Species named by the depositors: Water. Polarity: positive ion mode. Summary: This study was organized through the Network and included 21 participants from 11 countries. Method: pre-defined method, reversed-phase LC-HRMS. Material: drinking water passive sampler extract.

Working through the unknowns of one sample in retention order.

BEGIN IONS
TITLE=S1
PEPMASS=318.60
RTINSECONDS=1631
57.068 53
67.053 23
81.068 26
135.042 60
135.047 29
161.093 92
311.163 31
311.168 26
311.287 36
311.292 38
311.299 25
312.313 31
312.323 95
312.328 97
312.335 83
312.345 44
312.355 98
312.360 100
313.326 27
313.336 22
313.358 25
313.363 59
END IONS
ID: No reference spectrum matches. No confident formula.

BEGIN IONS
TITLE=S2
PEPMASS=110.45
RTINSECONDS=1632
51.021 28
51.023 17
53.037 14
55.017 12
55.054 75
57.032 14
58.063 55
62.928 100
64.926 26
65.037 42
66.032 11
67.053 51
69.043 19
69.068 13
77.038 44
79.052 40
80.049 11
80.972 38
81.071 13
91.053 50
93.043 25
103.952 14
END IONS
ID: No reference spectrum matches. No confident formula.

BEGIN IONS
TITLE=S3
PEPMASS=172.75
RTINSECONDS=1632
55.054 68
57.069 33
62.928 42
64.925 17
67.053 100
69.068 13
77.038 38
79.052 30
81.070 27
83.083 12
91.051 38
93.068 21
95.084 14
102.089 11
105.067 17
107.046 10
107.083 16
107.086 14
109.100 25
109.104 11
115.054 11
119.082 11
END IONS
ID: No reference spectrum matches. No confident formula.

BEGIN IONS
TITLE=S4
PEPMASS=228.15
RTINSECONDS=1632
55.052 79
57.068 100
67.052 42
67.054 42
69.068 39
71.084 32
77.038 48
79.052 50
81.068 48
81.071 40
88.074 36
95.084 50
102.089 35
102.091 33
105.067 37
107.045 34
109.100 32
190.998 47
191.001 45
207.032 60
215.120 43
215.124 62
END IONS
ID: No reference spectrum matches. No confident formula. Small ions: 77.038 C6H5+, 67.054 C5H7+.

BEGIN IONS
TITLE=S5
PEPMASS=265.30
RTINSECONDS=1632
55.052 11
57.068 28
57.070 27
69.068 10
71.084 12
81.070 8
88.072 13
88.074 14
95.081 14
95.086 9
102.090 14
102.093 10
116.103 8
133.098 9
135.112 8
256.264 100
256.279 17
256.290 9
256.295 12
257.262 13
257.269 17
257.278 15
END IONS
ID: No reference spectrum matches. No confident formula.

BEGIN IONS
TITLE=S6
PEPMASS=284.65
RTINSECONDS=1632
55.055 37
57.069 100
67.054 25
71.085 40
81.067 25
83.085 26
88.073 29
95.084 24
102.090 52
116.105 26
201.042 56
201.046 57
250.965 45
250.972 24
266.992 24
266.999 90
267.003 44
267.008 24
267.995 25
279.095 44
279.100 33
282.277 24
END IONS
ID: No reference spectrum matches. No confident formula. Small ions: 83.085 C6H11+, 67.054 C5H7+, 55.055 C4H7+.

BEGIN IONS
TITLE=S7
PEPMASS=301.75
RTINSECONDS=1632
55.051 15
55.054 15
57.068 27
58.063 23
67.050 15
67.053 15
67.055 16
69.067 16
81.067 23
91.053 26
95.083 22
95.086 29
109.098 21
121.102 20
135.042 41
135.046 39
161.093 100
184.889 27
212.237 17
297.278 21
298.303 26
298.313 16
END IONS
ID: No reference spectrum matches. No confident formula. Small ions: 95.086 C7H11+.

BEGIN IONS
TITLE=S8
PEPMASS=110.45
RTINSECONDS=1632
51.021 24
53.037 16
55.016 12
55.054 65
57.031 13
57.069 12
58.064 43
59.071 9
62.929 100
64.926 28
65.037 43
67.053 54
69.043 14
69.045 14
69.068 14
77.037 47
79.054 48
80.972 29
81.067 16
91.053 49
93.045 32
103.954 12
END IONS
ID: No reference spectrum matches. No confident formula.

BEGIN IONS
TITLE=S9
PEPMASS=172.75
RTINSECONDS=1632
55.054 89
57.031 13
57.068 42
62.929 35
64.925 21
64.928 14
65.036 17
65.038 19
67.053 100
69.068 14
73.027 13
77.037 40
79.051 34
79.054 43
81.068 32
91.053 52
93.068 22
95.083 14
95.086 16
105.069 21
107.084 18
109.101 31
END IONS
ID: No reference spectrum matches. No confident formula.

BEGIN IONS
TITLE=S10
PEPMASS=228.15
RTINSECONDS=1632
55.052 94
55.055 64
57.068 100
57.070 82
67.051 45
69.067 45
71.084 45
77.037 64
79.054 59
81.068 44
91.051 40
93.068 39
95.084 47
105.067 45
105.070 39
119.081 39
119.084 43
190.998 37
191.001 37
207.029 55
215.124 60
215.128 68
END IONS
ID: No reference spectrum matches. No confident formula. Small ions: 105.070 C8H9+, 55.055 C4H7+.

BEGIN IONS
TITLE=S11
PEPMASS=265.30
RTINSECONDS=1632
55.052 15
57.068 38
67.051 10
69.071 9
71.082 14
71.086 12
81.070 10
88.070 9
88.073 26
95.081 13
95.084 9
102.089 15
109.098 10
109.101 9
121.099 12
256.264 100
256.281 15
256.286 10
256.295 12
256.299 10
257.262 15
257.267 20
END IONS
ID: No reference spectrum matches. No confident formula.

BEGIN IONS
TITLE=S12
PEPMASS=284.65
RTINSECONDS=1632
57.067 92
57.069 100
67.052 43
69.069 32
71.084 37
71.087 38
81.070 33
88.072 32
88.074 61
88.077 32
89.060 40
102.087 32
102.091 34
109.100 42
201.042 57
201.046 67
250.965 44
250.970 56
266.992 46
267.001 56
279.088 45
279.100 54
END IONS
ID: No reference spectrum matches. No confident formula. Small ions: 81.070 C6H9+.

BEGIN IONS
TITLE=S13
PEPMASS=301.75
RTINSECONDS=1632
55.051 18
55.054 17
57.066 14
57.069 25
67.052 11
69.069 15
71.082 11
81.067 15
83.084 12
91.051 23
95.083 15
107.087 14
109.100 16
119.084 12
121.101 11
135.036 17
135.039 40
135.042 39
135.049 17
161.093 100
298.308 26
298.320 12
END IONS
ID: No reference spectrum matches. No confident formula.

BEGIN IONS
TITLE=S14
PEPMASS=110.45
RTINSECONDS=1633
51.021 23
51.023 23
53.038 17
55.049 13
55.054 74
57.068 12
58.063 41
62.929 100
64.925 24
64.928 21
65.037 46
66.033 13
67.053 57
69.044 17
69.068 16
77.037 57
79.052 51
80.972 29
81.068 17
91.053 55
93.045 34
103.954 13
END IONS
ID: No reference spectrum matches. No confident formula.

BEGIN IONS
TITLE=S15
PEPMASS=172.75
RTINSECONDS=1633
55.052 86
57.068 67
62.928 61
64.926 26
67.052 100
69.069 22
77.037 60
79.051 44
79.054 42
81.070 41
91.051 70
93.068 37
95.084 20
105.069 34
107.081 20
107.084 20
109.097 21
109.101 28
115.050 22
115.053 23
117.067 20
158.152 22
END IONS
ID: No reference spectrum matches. No confident formula.

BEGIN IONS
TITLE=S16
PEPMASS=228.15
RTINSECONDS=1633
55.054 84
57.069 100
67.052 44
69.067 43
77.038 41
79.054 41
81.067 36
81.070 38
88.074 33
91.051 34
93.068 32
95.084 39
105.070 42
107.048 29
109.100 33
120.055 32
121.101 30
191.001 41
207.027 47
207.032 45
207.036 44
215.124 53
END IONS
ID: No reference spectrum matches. No confident formula. Small ions: 120.055 C6H6N3+, 105.070 C8H9+, 81.070 C6H9+, 77.038 C6H5+.

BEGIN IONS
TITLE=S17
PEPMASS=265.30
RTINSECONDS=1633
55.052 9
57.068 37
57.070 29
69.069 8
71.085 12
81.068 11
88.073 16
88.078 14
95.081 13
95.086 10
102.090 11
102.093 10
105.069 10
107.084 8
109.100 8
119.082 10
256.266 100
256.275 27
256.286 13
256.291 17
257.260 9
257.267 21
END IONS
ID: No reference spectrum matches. No confident formula.

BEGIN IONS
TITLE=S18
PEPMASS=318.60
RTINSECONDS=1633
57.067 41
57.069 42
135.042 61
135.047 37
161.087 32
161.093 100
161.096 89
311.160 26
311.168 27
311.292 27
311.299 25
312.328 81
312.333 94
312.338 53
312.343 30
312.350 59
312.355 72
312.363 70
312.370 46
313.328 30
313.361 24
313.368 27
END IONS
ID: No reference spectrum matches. No confident formula.

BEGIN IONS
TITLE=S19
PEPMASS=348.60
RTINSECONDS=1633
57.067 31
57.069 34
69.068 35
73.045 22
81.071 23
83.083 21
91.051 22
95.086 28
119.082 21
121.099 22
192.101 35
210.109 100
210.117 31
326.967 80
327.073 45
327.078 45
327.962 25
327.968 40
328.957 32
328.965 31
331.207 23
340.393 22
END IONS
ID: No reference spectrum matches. No confident formula. Small ions: 95.086 C7H11+.

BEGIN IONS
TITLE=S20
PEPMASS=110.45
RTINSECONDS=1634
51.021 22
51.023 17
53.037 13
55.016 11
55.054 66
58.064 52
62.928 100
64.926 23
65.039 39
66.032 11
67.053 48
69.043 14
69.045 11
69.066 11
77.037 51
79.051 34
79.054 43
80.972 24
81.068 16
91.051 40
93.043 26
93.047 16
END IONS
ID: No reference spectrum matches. No confident formula.

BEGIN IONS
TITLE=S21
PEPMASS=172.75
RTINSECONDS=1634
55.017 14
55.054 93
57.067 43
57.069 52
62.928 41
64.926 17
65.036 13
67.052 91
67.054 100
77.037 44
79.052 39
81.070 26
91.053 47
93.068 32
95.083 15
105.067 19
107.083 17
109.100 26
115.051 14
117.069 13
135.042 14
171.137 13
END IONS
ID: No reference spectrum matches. No confident formula.

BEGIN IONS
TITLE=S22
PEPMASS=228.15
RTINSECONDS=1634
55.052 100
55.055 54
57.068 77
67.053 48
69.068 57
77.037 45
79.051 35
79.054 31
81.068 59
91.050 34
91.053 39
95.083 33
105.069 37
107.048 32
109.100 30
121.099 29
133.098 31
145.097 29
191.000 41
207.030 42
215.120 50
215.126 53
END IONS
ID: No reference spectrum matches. No confident formula. Small ions: 55.055 C4H7+.
